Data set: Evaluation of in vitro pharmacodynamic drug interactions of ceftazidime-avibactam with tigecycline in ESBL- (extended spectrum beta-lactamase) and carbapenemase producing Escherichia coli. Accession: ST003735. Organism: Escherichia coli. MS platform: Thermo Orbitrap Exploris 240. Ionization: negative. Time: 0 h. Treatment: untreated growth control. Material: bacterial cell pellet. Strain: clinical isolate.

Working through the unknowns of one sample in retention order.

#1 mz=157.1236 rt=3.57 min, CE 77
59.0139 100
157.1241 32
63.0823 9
Ion C9H17O2-, likely [M-H]- of C9H18O2; structure open. The spectrum may be mixed.
Peak formulas, by exact mass: 157.1241 C9H17O2- (precursor); 59.0139 C2H3O2- loss of C7H14

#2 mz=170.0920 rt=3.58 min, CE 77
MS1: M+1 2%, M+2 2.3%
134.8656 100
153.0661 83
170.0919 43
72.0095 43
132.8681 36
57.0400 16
Precursor loses NH3 to 153.0661. No confident formula. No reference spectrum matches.

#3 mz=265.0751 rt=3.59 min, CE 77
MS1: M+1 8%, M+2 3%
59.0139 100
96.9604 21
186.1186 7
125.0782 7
Ion C10H17O6S-, likely [M-H]- of C10H18O6S; structure open. This scan alone may not settle the call.
Peak formulas, by exact mass: 96.9604 HO4S-; 59.0139 C2H3O2-

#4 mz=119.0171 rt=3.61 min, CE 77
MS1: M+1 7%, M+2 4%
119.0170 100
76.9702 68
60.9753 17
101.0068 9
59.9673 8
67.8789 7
Tentative composition C4H7O2S-.
Peak formulas, by exact mass: 119.0170 C4H7O2S- (precursor); 101.0068 C4H5OS- loss of H2O; 76.9702 CHO2S- loss of C3H6; 60.9753 CHOS- loss of C3H6O

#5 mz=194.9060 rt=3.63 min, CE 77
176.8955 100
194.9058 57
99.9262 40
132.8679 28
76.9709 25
Reads as inorganic or metal-containing ion.

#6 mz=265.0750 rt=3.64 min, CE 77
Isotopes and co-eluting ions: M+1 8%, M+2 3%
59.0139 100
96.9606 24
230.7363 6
The ion is C10H17O6S-. This scan alone may not settle the call.
Peak formulas, by exact mass: 96.9606 HO4S-; 59.0139 C2H3O2-

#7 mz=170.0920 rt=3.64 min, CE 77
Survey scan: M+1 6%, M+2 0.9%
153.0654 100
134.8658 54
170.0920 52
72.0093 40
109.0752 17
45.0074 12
Precursor loses NH3 to 153.0654. No confident formula. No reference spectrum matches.

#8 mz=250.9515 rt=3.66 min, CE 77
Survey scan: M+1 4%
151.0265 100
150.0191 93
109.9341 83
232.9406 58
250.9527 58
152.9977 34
Reads as inorganic or metal-containing ion. This scan alone may not settle the call.

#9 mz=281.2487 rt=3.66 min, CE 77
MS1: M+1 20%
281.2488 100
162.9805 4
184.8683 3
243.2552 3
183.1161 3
The ion is C18H33O2-. May be an in-source fragment.

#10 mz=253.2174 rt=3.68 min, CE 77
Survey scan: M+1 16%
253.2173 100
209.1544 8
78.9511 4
Ion C16H29O2-, likely [M-H]- of C16H30O2; structure open. This scan alone may not settle the call.
Peak formulas, by exact mass: 253.2173 C16H29O2- (precursor); 209.1544 C13H21O2- loss of C3H8

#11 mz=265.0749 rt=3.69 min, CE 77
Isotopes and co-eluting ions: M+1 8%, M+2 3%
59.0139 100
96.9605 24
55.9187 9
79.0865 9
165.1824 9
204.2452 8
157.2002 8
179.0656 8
The ion is C10H17O6S-. This scan alone may not settle the call.
Peak formulas, by exact mass: 96.9605 HO4S-; 59.0139 C2H3O2-

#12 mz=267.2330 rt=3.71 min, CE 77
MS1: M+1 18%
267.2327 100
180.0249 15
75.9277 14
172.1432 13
Tentative composition C17H31O2-.

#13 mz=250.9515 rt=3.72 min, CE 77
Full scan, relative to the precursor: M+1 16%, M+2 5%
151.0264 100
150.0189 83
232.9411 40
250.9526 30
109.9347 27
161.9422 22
Reads as inorganic or metal-containing ion. This scan alone may not settle the call.

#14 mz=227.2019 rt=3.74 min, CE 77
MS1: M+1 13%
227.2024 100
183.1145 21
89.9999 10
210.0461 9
Tentative composition C14H27O2-.

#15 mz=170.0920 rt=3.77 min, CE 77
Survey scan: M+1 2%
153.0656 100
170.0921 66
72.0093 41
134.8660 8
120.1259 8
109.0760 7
Precursor loses NH3 to 153.0656. No confident formula. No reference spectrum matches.
